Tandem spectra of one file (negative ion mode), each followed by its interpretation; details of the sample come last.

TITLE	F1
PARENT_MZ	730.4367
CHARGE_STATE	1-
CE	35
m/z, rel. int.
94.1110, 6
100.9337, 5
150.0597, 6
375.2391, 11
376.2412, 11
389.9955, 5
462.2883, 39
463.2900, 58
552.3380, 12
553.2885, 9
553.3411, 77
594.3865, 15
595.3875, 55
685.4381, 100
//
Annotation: Formula candidates: C37H64NO13-, score 0.47. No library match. Retention time: 509 s.

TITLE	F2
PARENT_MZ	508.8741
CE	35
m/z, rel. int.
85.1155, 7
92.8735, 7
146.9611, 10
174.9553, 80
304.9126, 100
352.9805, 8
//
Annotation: Reads as inorganic or metal-containing ion. The spectrum may be mixed. Retention time: 510 s.

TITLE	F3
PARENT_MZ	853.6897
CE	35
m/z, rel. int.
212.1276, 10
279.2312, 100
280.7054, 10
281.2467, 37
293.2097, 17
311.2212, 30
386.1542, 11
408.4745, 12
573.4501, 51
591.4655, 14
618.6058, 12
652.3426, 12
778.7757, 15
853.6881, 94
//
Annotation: Tentative composition C54H93O7-. Retention time: 510 s.
Peak assignments: 853.6881: precursor; 591.4655: C36H63O6-; 573.4501: C36H61O5-; 311.2212: C18H31O4-; 293.2097: C18H29O3-; 281.2467: C18H33O2-; 279.2312: C18H31O2-

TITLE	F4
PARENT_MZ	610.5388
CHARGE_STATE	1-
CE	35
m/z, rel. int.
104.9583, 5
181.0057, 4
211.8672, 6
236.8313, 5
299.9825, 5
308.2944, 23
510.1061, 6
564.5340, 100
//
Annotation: Tentative composition C37H72NO5-. Retention time: 512 s.
Peak assignments: 564.5340: C36H70NO3- (CH2O2 lost); 308.2944: C20H38NO-

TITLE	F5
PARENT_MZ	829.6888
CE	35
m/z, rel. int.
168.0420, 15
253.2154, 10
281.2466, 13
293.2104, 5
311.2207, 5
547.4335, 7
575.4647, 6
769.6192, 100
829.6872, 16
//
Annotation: Tentative composition C52H93O7-. A better scan would help confirm this. Much of the strong signal is not assigned to this ion. The spectrum may be mixed. Retention time: 512 s.

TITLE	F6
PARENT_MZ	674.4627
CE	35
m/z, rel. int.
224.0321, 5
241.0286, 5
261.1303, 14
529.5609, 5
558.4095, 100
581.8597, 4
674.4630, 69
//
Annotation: Formula candidates: C32H69NO11P-, score 0.24. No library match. Retention time: 513 s.

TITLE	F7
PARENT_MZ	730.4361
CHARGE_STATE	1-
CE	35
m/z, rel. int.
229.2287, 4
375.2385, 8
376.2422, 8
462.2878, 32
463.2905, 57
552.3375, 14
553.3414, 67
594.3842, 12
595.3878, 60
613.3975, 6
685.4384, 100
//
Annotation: Formula candidates: C37H64NO13-, score 0.43. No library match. Retention time: 513 s.

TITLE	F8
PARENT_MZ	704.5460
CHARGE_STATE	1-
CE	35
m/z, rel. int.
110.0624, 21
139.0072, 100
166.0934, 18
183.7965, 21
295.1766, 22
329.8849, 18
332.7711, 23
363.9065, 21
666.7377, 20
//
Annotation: Tentative composition C40H75NNaO7-. Another ion of the same compound would help confirm this. Much of the strong signal is not assigned to this ion. Retention time: 513 s.

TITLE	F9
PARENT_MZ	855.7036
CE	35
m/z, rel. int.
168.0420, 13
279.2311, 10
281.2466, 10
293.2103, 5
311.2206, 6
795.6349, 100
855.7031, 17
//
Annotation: Tentative composition C54H93O7-. What was isolated is the M+2 isotope of that ion. The spectrum may be mixed. Retention time: 514 s.

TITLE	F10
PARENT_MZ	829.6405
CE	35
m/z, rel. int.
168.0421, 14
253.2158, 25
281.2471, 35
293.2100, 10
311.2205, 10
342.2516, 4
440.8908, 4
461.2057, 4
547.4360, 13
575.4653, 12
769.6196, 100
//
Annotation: Tentatively the lipid PE-Cer 42:2;O2 (C44H87N2O6P, [M+CH3COO]-). A better scan would help confirm this. The spectrum may be mixed. Retention time: 514 s.
Peak assignments: 769.6196: C44H86N2O6P- (C2H4O2 lost); 281.2471: C18H33O2-; 253.2158: C16H29O2-; 168.0421: C4H11NO4P-

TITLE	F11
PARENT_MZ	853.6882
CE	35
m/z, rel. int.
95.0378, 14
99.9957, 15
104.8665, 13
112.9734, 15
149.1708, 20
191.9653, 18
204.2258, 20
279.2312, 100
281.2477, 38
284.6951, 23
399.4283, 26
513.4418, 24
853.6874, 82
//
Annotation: Tentative composition C54H93O7-. A better scan would help confirm this. Retention time: 514 s.

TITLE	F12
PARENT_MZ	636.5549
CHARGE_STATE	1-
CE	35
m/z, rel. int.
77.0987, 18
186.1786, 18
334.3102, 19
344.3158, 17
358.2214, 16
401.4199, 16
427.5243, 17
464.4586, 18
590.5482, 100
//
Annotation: Tentative composition C39H74NO5-. Retention time: 514 s.
Peak assignments: 590.5482: C38H72NO3- (CH2O2 lost); 344.3158: C20H42NO3-; 334.3102: C22H40NO-

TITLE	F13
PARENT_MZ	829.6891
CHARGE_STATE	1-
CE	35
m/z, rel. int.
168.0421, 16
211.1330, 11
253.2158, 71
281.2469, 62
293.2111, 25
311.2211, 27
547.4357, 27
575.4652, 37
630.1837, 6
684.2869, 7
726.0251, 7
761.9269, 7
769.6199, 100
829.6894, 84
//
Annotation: Tentative composition C52H93O7-. A better scan would help confirm this. Retention time: 516 s.
Peak assignments: 829.6894: precursor; 575.4652: C36H63O5-; 547.4357: C34H59O5-; 311.2211: C18H31O4-; 293.2111: C18H29O3-; 281.2469: C18H33O2-; 253.2158: C16H29O2-; 211.1330: C12H19O3-

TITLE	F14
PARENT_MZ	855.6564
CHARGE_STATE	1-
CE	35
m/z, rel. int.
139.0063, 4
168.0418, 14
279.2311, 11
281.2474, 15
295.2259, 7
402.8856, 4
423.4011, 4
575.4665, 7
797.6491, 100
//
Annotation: Likely formula C46H89N2O6P ([M+CH3COO]-, ion C48H92N2O8P-). The spectrum may be mixed. Retention time: 516 s.
Peak assignments: 797.6491: C46H90N2O6P- (C2H2O2 lost); 423.4011: C31H51-; 295.2259: C18H31O3-; 281.2474: C18H33O2-; 279.2311: C18H31O2-; 168.0418: C4H11NO4P-

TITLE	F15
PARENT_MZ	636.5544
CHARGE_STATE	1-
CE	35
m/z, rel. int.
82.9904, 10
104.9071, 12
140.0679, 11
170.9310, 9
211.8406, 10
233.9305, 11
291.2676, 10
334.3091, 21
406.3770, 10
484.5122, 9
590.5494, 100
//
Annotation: Tentative composition C39H74NO5-. Retention time: 517 s.
Peak assignments: 590.5494: C38H72NO3- (CH2O2 lost); 484.5122: C31H66NO2- (C8H8O3 lost); 334.3091: C22H40NO-; 291.2676: C20H35O-

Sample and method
Organism: Homo sapiens
MS platform: Obitrap ID-X Tribrid
Clinical group: deceased body donor
Material: tibial bone
Method: HILIC, negative ESI, metabolomics
Time: 872 days post-mortem
Decomposition stage: Skeletonised
Data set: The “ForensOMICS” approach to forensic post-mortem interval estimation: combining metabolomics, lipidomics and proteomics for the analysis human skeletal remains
